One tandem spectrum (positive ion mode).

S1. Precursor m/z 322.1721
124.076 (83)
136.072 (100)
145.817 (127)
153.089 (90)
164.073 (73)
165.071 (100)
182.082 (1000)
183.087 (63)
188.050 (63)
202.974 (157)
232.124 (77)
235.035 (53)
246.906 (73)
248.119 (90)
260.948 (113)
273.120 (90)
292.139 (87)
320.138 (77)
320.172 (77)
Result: Tentative composition C16H24N3O4+. A better scan would help confirm this. Retention 2.0 min.

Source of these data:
Source: Homo sapiens
MS platform: maXis
Study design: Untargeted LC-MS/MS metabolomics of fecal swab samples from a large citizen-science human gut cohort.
Material: feces
Clinical group: unhealthy (not otherwise specified)
Extract: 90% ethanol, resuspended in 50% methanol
Data set: AmericanGut3K dataset
